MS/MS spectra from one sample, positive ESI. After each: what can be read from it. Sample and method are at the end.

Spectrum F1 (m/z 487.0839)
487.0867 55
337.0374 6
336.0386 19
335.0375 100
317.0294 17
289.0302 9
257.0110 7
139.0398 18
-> Ion formula probably C21H20NaO12+. Retention 0.6 min.
Annotated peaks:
139.0398: C7H7O3+
317.0294: C15H9O8+ loss of C6H11NaO4
335.0375: C13H12NaO9+ loss of C8H8O3
337.0374: C9H14NaO12+ loss of C12H6
487.0867: C21H20NaO12+ (precursor)

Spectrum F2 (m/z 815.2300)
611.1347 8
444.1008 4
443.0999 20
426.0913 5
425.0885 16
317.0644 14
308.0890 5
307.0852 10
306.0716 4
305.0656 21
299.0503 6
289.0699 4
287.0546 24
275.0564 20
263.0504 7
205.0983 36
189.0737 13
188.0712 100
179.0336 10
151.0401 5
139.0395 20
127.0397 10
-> By mass alone: 139.0395 C7H7O3+, 127.0397 C6H7O3+. Retention 1.0 min.

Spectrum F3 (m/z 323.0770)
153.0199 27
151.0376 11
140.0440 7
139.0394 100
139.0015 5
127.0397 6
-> By mass alone: 139.0394 C7H7O3+, 127.0397 C6H7O3+. Retention 1.0 min.

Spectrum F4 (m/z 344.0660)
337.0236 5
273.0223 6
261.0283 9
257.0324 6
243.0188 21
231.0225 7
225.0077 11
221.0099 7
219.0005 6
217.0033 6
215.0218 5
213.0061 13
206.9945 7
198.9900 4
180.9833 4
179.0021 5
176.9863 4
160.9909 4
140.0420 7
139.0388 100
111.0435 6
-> By mass alone: 139.0388 C7H7O3+. Retention 1.6 min.

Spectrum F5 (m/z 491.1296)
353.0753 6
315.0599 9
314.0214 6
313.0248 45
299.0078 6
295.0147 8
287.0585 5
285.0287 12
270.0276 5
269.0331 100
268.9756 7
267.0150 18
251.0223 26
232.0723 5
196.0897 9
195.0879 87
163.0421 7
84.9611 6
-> No annotation. Retention 2.2 min.

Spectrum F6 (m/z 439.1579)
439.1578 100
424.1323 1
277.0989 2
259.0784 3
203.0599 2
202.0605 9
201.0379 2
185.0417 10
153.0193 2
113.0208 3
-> Ion formula probably C19H28NaO10+. Retention 2.9 min.
Annotated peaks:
113.0208: C3H6NaO3+
153.0193: C7H5O4+
185.0417: C6H10NaO5+
201.0379: C6H10NaO6+
202.0605: C10H11NaO3+•
259.0784: C9H16NaO7+ loss of C10H12O3
439.1578: C19H28NaO10+ (precursor)
Chance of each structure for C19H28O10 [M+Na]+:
COc1cc(C=CCO)ccc1OC(CO)COC1OC(CO)C(O)C(O)C1O, p=20%
none of these, p=80%

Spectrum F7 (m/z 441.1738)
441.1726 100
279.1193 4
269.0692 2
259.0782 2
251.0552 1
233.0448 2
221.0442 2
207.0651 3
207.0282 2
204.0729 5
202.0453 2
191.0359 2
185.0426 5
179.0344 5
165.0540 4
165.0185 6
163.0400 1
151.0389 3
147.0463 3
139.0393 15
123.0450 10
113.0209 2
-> [M+Na]+ of C19H30O10; a weak lead is COc1cc(CCCO)ccc1OC(CO)COC1OC(CO)C(O)C(O)C1O or something close to it. Retention 3.0 min.
Annotated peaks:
113.0209: C3H6NaO3+
123.0450: C7H7O2+
139.0393: C7H7O3+
151.0389: C8H7O3+
163.0400: C9H7O3+
165.0185: C8H5O4+
165.0540: C9H9O3+
179.0344: C9H7O4+
185.0426: C6H10NaO5+
207.0651: C11H11O4+
221.0442: C11H9O5+
233.0448: C12H9O5+
441.1726: C19H30NaO10+ (precursor)
Chance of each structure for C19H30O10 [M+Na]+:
COc1cc(CCCO)ccc1OC(CO)COC1OC(CO)C(O)C(O)C1O, p=10%
none of these, p=90%

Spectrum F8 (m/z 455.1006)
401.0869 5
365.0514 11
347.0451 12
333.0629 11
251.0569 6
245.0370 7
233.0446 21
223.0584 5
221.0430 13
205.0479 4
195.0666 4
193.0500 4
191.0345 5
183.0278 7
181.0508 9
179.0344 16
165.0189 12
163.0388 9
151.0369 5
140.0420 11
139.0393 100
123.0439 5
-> By mass alone: 139.0393 C7H7O3+, 123.0439 C7H7O2+. Retention 3.1 min.

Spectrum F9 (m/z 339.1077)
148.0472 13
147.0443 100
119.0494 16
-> [M+H]+ of C16H18O8; a weak lead is 4-P-Coumaroylquinic acid, O=C(C=Cc1ccc(O)cc1)OC1C(O)CC(O)(C(=O)O)CC1O or something close to it. Retention 3.2 min.
Annotated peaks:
119.0494: C8H7O+
147.0443: C9H7O2+ loss of C7H12O6
Chance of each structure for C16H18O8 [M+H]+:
O=C(C=Cc1ccc(O)cc1)OC1CC(O)(C(=O)O)CC(O)C1O, p=30%
4-P-Coumaroylquinic acid, O=C(C=Cc1ccc(O)cc1)OC1C(O)CC(O)(C(=O)O)CC1O, p=12%
none of these, p=58%

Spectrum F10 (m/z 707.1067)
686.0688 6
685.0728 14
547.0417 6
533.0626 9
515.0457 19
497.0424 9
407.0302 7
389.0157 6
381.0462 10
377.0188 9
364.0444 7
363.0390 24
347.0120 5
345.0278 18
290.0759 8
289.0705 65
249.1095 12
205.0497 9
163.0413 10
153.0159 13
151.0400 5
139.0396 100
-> Ranked ion formulas (unconfirmed): C28H28NaO20+, score 0.47. By mass alone: 139.0396 C7H7O3+. Retention 3.3 min.

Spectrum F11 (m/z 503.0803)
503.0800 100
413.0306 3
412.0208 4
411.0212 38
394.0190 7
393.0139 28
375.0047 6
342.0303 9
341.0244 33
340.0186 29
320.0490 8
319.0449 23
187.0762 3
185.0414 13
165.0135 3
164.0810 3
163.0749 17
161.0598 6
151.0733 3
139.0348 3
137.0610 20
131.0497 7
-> Likely Myricetin-3-O-galactoside, O=c1c(OC2OC(CO)C(O)C(O)C2O)c(-c2cc(O)c(O)c(O)c2)oc2cc(O)cc(O)c12 or a close isomer (C21H20O13, [M+Na]+). Retention 3.6 min.
Annotated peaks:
131.0497: C9H7O+
151.0733: C7H12NaO2+
161.0598: C10H9O2+
163.0749: C10H11O2+
185.0414: C6H10NaO5+
187.0762: C12H11O2+
319.0449: C15H11O8+ loss of C6H9NaO5
340.0186: C15H9NaO8+•
411.0212: C16H11O13+ loss of C5H9Na
503.0800: C21H20NaO13+ (precursor)

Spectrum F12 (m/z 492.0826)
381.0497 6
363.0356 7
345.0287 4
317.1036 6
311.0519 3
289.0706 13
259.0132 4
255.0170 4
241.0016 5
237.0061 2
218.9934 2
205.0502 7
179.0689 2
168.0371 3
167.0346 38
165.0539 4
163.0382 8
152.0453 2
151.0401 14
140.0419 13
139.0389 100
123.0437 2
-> Ranked ion formulas (unconfirmed): C22H17F3N3O5S+, score 0.39. By mass alone: 139.0389 C7H7O3+. Retention 3.6 min.

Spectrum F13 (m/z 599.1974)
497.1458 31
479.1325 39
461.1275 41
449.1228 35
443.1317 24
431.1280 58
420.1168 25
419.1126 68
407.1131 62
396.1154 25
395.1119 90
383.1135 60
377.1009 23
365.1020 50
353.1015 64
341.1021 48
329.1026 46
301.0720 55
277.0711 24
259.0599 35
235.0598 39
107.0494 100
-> Likely Phloretin + C-Hex, C-Hex, O=C(CCc1ccc(O)cc1)c1c(O)c(C2OC(CO)C(O)C(O)C2O)c(O)c(C2OC(CO)C(O)C(O)C2O)c1O (C27H34O15, [M+H]+). Retention 3.8 min.

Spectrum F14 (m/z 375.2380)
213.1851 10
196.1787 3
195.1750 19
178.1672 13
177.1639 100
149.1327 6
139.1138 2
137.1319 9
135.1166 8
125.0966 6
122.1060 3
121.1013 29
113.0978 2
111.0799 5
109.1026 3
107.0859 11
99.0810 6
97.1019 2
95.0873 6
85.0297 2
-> [M+H]+ of C19H34O7; a weak lead is Tsangane L 3-glucoside, CC1=C(CCC(C)O)C(C)(C)CC(OC2OC(CO)C(O)C(O)C2O)C1 or something close to it. Retention 3.9 min.
Annotated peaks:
99.0810: C6H11O+
107.0859: C8H11+
111.0799: C7H11O+
121.1013: C9H13+
125.0966: C8H13O+
135.1166: C10H15+
137.1319: C10H17+
149.1327: C11H17+
177.1639: C13H21+ loss of C6H14O7
195.1750: C13H23O+ loss of C6H12O6
213.1851: C13H25O2+ loss of C6H10O5
Chance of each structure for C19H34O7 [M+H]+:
Tsangane L 3-glucoside, CC1=C(CCC(C)O)C(C)(C)CC(OC2OC(CO)C(O)C(O)C2O)C1, p=34%
CC1=C(CCC(C)OC2OC(CO)C(O)C(O)C2O)C(C)(C)CC(O)C1, p=12%
none of these, p=54%

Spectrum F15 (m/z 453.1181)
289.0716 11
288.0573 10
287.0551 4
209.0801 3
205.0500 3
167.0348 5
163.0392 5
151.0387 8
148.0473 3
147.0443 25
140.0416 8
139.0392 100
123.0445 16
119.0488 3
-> [M+H]+ of C24H20O9; a weak lead is Epigallocatechin 3-O-p-coumarate, O=C(C=Cc1ccc(O)cc1)OC1Cc2c(O)cc(O)cc2OC1c1cc(O)c(O)c(O)c1 or something close to it. Likely class: Flavonoids. Retention 4.1 min.
Annotated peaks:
123.0445: C7H7O2+
139.0392: C7H7O3+
147.0443: C9H7O2+
151.0387: C8H7O3+
163.0392: C9H7O3+
167.0348: C8H7O4+
289.0716: C15H13O6+ loss of C9H8O3
Chance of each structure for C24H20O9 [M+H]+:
Epigallocatechin 3-O-p-coumarate, O=C(C=Cc1ccc(O)cc1)OC1Cc2c(O)cc(O)cc2OC1c1cc(O)c(O)c(O)c1, p=38%
none of these, p=62%

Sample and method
Source given for the study: food fermentation metagenome
Acquired on: maXis
Preparation in this study: Standard ethanol extraction of foods; C18 reversed-phase UHPLC on Bruker maXis Impact QTOF, positive polarity data-dependent MS/MS.
Extract: ethanol
Method: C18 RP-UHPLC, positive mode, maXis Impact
Material: Oolong tea
Food item: bamboo mountain
Project: GFOP - Food - Plate6 chocolate tea egg
MassIVE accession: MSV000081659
